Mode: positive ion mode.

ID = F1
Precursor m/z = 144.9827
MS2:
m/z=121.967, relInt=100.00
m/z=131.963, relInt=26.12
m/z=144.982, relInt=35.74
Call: Reads as inorganic or metal-containing ion. Eluted at 10.2 min.

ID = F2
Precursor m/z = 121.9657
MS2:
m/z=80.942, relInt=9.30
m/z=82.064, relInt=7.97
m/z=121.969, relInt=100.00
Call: Reads as inorganic or metal-containing ion. This scan alone may not settle the call. Eluted at 10.4 min.

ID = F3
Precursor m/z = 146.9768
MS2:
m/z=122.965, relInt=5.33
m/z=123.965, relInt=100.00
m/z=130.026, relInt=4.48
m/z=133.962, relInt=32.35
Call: Reads as inorganic or metal-containing ion. Eluted at 10.4 min.

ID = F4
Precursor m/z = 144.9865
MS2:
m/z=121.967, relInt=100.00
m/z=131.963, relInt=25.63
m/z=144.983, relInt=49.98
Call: Reads as inorganic or metal-containing ion. Eluted at 10.2 min.

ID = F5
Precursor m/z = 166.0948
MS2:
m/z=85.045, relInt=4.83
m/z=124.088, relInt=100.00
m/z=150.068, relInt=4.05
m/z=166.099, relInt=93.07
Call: Ion C8H12N3O+, likely [M+H]+ of C8H11N3O; structure open. Eluted at 10.4 min.

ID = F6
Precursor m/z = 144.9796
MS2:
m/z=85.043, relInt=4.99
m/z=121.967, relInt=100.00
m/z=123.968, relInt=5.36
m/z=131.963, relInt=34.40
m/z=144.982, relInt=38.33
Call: Reads as inorganic or metal-containing ion. Eluted at 10.3 min.

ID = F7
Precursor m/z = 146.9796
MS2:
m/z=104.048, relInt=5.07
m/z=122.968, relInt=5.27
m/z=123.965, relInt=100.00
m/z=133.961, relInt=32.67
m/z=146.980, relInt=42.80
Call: Reads as inorganic or metal-containing ion. Eluted at 10.4 min.

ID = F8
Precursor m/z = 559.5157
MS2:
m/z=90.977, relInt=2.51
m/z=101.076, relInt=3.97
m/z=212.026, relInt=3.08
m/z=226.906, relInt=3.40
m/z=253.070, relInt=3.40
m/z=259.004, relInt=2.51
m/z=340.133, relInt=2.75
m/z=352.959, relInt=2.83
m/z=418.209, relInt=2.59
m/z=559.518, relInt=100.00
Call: Ion formula probably C34H68N2NaO2+. This ion alone may not settle the call. Eluted at 10.4 min.

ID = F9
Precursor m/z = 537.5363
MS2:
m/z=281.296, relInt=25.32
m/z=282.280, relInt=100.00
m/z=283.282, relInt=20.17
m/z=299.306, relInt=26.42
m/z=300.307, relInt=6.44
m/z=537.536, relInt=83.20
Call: Ion C34H69N2O2+, likely [M+H]+ of C34H68N2O2; structure open. This scan alone may not settle the call. Eluted at 10.5 min.
Peak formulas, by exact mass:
- 537.536: precursor
- 299.306: C18H39N2O+
- 282.280: C18H36NO+
Possible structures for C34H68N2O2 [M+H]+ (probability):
- N-[2-(hexadecanoylamino)ethyl]hexadecanamide, CCCCCCCCCCCCCCCC(=O)NCCNC(=O)CCCCCCCCCCCCCCC (0.45)
- something else (0.55)

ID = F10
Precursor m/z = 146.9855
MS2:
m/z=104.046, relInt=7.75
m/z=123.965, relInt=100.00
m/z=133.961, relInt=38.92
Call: Reads as inorganic or metal-containing ion. Eluted at 10.4 min.

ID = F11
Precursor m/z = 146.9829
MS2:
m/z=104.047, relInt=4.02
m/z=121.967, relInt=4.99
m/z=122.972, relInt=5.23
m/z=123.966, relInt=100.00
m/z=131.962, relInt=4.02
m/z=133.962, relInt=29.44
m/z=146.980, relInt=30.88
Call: Reads as inorganic or metal-containing ion. Eluted at 10.3 min.

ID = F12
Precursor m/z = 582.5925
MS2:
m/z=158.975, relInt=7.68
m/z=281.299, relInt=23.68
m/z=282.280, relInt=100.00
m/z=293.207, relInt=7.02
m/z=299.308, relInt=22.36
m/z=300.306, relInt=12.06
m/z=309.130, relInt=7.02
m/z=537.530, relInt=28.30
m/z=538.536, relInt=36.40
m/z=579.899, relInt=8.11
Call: Ion formula probably C36H76N3O2+. This scan alone may not settle the call. Eluted at 10.5 min.

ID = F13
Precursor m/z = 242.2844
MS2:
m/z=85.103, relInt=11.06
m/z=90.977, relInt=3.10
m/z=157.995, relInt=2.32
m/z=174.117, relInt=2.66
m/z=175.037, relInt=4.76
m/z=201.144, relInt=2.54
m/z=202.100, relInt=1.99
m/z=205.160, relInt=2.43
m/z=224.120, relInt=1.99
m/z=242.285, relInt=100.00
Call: Ion formula C16H36N+; adduct and structure open. Eluted at 10.4 min.

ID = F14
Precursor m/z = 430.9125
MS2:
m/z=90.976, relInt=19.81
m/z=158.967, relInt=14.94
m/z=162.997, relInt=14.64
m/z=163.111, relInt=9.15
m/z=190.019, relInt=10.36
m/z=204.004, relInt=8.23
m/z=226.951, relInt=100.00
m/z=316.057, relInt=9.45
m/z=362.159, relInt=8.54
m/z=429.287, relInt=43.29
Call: Reads as inorganic or metal-containing ion. This scan alone may not settle the call. Eluted at 10.4 min.

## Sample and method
Species: Homo sapiens
Instrument: maXis
Study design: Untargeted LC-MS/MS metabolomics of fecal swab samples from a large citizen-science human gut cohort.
Run details: material: feces; extract: 90% ethanol, resuspended in 50% methanol; clinical group: healthy
Study: AmericanGut3K dataset
Keywords: Fecal
